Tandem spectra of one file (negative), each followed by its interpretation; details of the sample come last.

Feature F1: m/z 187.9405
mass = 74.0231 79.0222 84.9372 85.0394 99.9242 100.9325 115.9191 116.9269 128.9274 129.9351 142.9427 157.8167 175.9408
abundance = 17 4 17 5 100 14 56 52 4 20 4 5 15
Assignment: Reads as inorganic or metal-containing ion. Retention time: 9.3 min. Energy setting: 30.

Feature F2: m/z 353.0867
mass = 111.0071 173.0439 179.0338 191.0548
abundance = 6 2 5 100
assignment = [C5H3O3-] - [C9H7O4- caffeate] [C7H11O6- quinate]
Assignment: Likely Chlorogenic Acid, O=C(C=Cc1ccc(O)c(O)c1)OC1CC(O)(C(=O)O)CC(O)C1O (C16H18O9, [M-H]-). Likely class: Organooxygen compounds. Retention time: 9.2 min. Energy setting: 30.
Ranked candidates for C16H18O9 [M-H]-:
- Chlorogenic Acid, O=C(C=Cc1ccc(O)c(O)c1)OC1CC(O)(C(=O)O)CC(O)C1O, p=89%
- something else, p=11%

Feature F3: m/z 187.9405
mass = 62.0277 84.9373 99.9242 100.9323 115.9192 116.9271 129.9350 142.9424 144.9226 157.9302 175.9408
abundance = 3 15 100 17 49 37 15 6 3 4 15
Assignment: Reads as inorganic or metal-containing ion. Retention time: 9.3 min. Energy setting: 30.

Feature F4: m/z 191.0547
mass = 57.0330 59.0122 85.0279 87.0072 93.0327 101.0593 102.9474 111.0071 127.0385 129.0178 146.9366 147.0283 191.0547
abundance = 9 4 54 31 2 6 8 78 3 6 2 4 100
assignment = [C3H5O-] [C2H3O2-] [C4H5O2-] [C3H3O3-] - [C5H9O2- (C2H2O4 lost)] - [C5H3O3- (C2H8O3 lost)] - [C5H5O4- (C2H6O2 lost)] - [C5H7O5- (C2H4O lost)] [C7H11O6- (precursor)]
Assignment: [M-H]- of C7H12O6; probably Quinic acid, O=C(O)C1(O)CC(O)C(O)C(O)C1 or a near isomer. Likely class: Organooxygen compounds. The spectrum may be mixed. Retention time: 9.3 min. Energy setting: 30.
Ranked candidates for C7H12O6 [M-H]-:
- Quinic acid, O=C(O)C1(O)CC(O)C(O)C(O)C1, p=47%
- something else, p=53%

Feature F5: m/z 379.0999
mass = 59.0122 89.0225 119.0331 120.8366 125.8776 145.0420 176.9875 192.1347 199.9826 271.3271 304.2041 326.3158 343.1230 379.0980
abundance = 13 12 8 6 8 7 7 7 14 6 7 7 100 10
assignment = [C2H3O2-] [C3H5O3-] [C4H7O4-] - - [C7H10ClO-] [CH5O10-] - - - - - [C12H23O11- (HCl lost)] [C12H24ClO11- (precursor)]
Assignment: [M+Cl]- of C12H24O11; a weak lead is maltitol, OCC(O)C(O)C(OC1OC(CO)C(O)C(O)C1O)C(O)CO or something close to it. Likely class: Fatty Acyls. Retention time: 9.3 min. Energy setting: 30.
Ranked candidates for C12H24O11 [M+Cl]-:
- maltitol, OCC(O)C(O)C(OC1OC(CO)C(O)C(O)C1O)C(O)CO, p=67%
- something else, p=33%

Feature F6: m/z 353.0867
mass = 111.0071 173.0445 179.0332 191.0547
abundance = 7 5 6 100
assignment = [C5H3O3-] [C7H9O5-] [C9H7O4- caffeate] [C7H11O6- quinate]
Assignment: Likely Chlorogenic Acid, O=C(C=Cc1ccc(O)c(O)c1)OC1CC(O)(C(=O)O)CC(O)C1O (C16H18O9, [M-H]-). Likely class: Organooxygen compounds. Retention time: 9.3 min. Energy setting: 30.
Ranked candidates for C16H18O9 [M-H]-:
- Chlorogenic Acid, O=C(C=Cc1ccc(O)c(O)c1)OC1CC(O)(C(=O)O)CC(O)C1O, p=88%
- something else, p=12%

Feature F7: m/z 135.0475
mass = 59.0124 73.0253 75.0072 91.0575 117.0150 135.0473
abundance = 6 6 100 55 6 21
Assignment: Mass differences fit CO2 to 91.0575. Small ions: 59.0124 C2H3O2-. Formula: undetermined. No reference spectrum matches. The spectrum may be mixed. Retention time: 9.3 min. Energy setting: 30.

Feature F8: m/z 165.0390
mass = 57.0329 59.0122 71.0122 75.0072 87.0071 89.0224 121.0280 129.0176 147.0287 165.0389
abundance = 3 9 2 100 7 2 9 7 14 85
assignment = - [C2H3O2- acetate or sugar cross-ring ion] - [C2H3O3- (C3H6O3 lost)] [C3H3O3- (C2H6O3 lost)] - - [C5H5O4- (2 H2O lost)] [C5H7O5- (H2O lost)] [C5H9O6- (precursor)]
Assignment: Likely Xylonic acid, O=C(O)C(O)C(O)C(O)CO (C5H10O6, [M-H]-). Likely class: Organooxygen compounds. Retention time: 9.3 min. Energy setting: 30.
Ranked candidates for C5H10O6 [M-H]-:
- Xylonic acid, O=C(O)C(O)C(O)C(O)CO, p=77%
- something else, p=23%

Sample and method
Source: Homo sapiens
Mass spectrometer: Thermo Q Exactive Plus Orbitrap
Preparation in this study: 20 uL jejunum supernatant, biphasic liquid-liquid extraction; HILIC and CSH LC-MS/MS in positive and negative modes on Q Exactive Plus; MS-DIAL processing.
Time: time point 7
Method: HILIC, negative mode
Material: jejunum lumen supernatant
Run details: factor: Time point 7
Project: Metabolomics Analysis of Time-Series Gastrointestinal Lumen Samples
